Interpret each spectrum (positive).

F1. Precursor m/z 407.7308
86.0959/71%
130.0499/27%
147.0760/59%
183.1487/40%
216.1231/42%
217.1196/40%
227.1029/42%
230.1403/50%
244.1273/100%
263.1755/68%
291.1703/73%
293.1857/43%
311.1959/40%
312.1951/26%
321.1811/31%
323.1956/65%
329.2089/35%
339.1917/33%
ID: Small ions: 147.0760 C5H11N2O3+, 130.0499 C5H8NO3+, 86.0959 C5H12N+. tR 2.5 min.

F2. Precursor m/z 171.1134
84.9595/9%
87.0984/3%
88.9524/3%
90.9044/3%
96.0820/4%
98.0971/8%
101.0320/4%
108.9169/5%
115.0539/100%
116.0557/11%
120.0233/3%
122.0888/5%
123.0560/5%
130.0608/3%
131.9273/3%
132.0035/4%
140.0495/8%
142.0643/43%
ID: Best ion formula, uncertain: C8H15N2O2+. Some main peaks are unassigned, so the spectrum may be mixed. tR 2.1 min.

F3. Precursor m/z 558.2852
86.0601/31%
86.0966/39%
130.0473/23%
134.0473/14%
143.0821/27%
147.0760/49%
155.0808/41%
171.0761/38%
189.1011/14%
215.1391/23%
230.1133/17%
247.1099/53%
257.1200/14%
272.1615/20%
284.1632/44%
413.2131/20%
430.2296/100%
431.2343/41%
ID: Best ion formula, uncertain: C23H40N7O9+. A better scan would help confirm this. tR 2.1 min.
Peaks:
  86.0601 C4H8NO+
  86.0966 C5H12N+
  134.0473 C7H6N2O+•
  143.0821 C6H11N2O2+
  147.0760 C5H11N2O3+
  155.0808 C7H11N2O2+
  171.0761 C7H11N2O3+
  215.1391 C10H19N2O3+
  230.1133 C9H16N3O4+
  247.1099 C16H13N3+•
  413.2131 C17H29N6O6+
  430.2296 C18H32N5O7+

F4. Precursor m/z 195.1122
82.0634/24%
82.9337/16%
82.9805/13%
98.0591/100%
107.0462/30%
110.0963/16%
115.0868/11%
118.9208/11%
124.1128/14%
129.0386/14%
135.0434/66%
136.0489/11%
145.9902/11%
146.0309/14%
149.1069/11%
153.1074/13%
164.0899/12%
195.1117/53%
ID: Ion formula C10H15N2O2+; adduct and structure open. A better scan would help confirm this. tR 2.1 min.
Peaks:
  98.0591 C5H8NO+ loss of C5H7NO
  110.0963 C7H12N+ loss of C3H3NO2
  115.0868 C5H11N2O+ loss of C5H4O
  124.1128 C8H14N+ loss of C2HNO2
  135.0434 C8H7O2+ loss of C2H8N2
  149.1069 C9H13N2+ loss of CH2O2
  195.1117 C10H15N2O2+ (precursor)

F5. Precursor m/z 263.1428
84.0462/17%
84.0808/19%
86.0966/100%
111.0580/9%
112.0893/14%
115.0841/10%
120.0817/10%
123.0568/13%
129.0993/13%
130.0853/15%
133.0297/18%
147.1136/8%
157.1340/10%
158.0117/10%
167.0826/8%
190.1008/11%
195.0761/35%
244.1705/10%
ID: Best ion formula, uncertain: C11H23N2O3S+. Class: Carboxylic acids and derivatives. tR 2.2 min.
Peaks:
  84.0808 C5H10N+
  86.0966 C5H12N+
  120.0817 C8H10N+
  130.0853 C6H12NO2+
  147.1136 C6H15N2O2+
  157.1340 C8H17N2O+

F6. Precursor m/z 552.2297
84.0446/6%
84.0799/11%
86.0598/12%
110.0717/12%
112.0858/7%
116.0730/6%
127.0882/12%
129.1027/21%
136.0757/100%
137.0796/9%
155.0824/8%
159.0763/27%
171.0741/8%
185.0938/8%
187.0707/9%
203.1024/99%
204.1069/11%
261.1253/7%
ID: [M+H]+ of C24H33N5O10; a weak lead is CC(NC(=O)C(N)CC(=O)O)C(=O)NC(Cc1ccc(O)cc1)C(=O)N1CCCC1C(=O)NC(CO)C(=O)O or something close to it. Class: Polypeptides. tR 2.2 min.
Chance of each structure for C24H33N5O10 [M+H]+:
  CC(NC(=O)C(N)CC(=O)O)C(=O)NC(Cc1ccc(O)cc1)C(=O)N1CCCC1C(=O)NC(CO)C(=O)O 0.07
  NCC(=O)NC(CCC(=O)O)C(=O)NC(Cc1ccc(O)cc1)C(=O)N1CCCC1C(=O)NC(CO)C(=O)O (in silico) 0.03
  not listed 0.90
Peaks:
  84.0446 C4H6NO+
  84.0799 C5H10N+
  86.0598 C4H8NO+
  110.0717 C5H8N3+
  129.1027 C6H13N2O+
  136.0757 C8H10NO+
  155.0824 C7H11N2O2+
  159.0763 C6H11N2O3+
  187.0707 C7H11N2O4+
  203.1024 C8H15N2O4+

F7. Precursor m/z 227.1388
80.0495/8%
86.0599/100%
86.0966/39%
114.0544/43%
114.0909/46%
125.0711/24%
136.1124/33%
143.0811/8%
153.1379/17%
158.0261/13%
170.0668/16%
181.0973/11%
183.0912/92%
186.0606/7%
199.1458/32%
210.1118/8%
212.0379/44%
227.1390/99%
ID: Likely cyclo(L-Leu-L-4-Hyp), CC(C)CC1NC(=O)C2CC(O)CN2C1=O or a close isomer (C11H18N2O3, [M+H]+). Class: Carboxylic acids and derivatives. tR 2.5 min.
Chance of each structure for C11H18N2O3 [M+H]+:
  cyclo(L-Leu-L-4-Hyp), CC(C)CC1NC(=O)C2CC(O)CN2C1=O 0.25
  CC(C)CC1NC(=O)C2C(O)CCN2C1=O 0.13
  CCC(C)C1NC(=O)C2CC(O)CN2C1=O 0.05
  not listed 0.57
Peaks:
  80.0495 C5H6N+
  86.0599 C4H8NO+
  86.0966 C5H12N+
  114.0544 C5H8NO2+
  114.0909 C6H12NO+
  125.0711 C6H9N2O+
  136.1124 C9H14N+ loss of C2H5NO3
  143.0811 C6H11N2O2+ loss of C5H8O
  153.1379 C9H17N2+ loss of C2H2O3
  181.0973 C9H13N2O2+ loss of C2H6O
  210.1118 C11H16NO3+ loss of NH3
  227.1390 C11H19N2O3+ (precursor)

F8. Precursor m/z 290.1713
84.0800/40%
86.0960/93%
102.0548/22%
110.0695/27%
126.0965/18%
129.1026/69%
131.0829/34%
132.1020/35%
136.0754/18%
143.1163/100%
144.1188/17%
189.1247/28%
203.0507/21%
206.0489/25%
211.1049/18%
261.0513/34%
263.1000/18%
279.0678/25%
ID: Ion formula C12H24N3O5+; adduct and structure open. A better scan would help confirm this. tR 2.0 min.

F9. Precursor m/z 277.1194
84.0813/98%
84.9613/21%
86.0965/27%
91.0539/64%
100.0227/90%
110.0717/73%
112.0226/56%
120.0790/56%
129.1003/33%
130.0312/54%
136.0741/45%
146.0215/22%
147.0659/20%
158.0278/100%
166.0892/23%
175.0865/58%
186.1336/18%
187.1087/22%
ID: Best ion formula, uncertain: C14H17N2O4+. A better scan would help confirm this. Some main peaks are unassigned, so the spectrum may be mixed. tR 2.2 min.

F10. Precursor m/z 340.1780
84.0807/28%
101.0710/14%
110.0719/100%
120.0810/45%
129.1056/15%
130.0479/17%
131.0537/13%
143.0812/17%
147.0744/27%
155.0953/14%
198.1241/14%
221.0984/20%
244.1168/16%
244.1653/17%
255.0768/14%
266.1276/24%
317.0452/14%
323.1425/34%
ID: Tentatively Alogliptin, Cn1c(=O)cc(N2CCCC(N)C2)n(Cc2ccccc2C#N)c1=O (C18H21N5O2, [M+H]+). A better scan would help confirm this. tR 2.1 min.
Chance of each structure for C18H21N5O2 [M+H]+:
  Alogliptin, Cn1c(=O)cc(N2CCCC(N)C2)n(Cc2ccccc2C#N)c1=O 0.50
  not listed 0.50
Peaks:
  84.0807 C5H10N+
  101.0710 C4H9N2O+
  110.0719 C5H8N3+
  120.0810 C8H10N+
  143.0812 C6H11N2O2+
  198.1241 C9H16N3O2+
  266.1276 C16H16N3O+ loss of C2H6N2O

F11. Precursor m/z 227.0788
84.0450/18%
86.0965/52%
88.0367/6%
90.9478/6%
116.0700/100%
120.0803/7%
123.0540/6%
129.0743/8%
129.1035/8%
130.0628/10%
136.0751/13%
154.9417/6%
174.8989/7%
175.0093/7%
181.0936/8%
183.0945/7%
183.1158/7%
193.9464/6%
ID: Ranked ion formulas (unconfirmed): C6H16N2O5P+, score 0.17. Small ions: 120.0803 C8H10N+, 116.0700 C5H10NO2+, 86.0965 C5H12N+, 84.0450 C4H6NO+. tR 2.1 min.

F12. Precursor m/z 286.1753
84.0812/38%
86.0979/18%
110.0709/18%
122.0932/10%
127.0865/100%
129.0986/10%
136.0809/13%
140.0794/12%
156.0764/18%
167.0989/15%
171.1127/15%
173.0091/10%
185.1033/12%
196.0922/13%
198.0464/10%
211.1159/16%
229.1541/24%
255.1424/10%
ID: C13H24N3O4+; most likely C13H23N3O4 as [M+H]+. No structure assigned. A better scan would help confirm this. tR 2.2 min.
Chance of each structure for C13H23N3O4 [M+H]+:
  Gly-Pro-Ile, CCC(C)C(NC(=O)C1CCCN1C(=O)CN)C(=O)O 0.18
  Gly-Pro-Leu, CC(C)CC(NC(=O)C1CCCN1C(=O)CN)C(=O)O 0.07
  not listed 0.75
Peaks:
  84.0812 C5H10N+
  110.0709 C5H8N3+
  122.0932 C3H12N3O2+
  127.0865 C6H11N2O+
  156.0764 C6H10N3O2+
  171.1127 C8H15N2O2+
  229.1541 C11H21N2O3+ loss of C2H3NO

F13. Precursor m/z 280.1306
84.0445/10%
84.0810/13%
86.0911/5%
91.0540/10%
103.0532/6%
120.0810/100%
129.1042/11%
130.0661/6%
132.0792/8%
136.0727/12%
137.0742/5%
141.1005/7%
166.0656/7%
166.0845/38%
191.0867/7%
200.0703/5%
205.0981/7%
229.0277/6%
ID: C13H18N3O4+; most likely C13H17N3O4 as [M+H]+. No structure assigned. A better scan would help confirm this. tR 2.0 min.
Chance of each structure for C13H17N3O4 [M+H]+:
  Gly-Gly-Phe, NCC(=O)NCC(=O)NC(Cc1ccccc1)C(=O)O 0.26
  Phe-Gly-Gly, NC(Cc1ccccc1)C(=O)NCC(=O)NCC(=O)O 0.07
  asparaginyl-phenylalanine, NC(=O)CC(N)C(=O)NC(Cc1ccccc1)C(=O)O 0.04
  NC(=O)NCCC(=O)NC(Cc1ccccc1)C(=O)O (in silico) 0.03
  not listed 0.60
Peaks:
  84.0445 C4H6NO+
  84.0810 C5H10N+
  91.0540 C7H7+
  120.0810 C8H10N+
  166.0656 C12H8N+
  200.0703 C12H10NO2+ loss of CH8N2O2
  205.0981 C11H13N2O2+ loss of C2H5NO2

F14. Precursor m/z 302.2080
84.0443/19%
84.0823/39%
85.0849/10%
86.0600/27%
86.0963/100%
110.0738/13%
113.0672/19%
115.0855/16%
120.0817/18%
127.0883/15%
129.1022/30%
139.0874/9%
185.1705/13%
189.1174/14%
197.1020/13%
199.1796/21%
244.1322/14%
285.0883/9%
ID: Best ion formula, uncertain: C14H28N3O4+. A better scan would help confirm this. tR 2.2 min.
Chance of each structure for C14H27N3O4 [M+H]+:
  Ile-Gly-Ile, CCC(C)C(N)C(=O)NCC(=O)NC(C(=O)O)C(C)CC 0.12
  Ile-Leu-Gly, CCC(C)C(N)C(=O)NC(CC(C)C)C(=O)NCC(=O)O 0.05
  Ile-Ile-Gly, CCC(C)C(N)C(=O)NC(C(=O)NCC(=O)O)C(C)CC 0.05
  Leu-Ile-Gly, CCC(C)C(NC(=O)C(N)CC(C)C)C(=O)NCC(=O)O 0.04
  not listed 0.74
Peaks:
  84.0443 C4H6NO+
  86.0600 C4H8NO+
  86.0963 C5H12N+
  120.0817 C8H10N+
  129.1022 C6H13N2O+
  139.0874 C7H11N2O+
  199.1796 C11H23N2O+

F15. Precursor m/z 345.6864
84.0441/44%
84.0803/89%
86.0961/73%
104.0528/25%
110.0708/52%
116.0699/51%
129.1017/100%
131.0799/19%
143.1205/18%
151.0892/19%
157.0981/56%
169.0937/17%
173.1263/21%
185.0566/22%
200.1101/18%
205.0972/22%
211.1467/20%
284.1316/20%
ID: Small ions: 116.0699 C5H10NO2+, 110.0708 C5H8N3+, 86.0961 C5H12N+, 84.0803 C5H10N+, 84.0441 C4H6NO+. tR 2.2 min.

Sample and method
Acquired on: maXis
Method: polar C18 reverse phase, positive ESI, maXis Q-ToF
Run type: medium control
Extract: methanol
Time: 72 h anaerobic incubation
Project: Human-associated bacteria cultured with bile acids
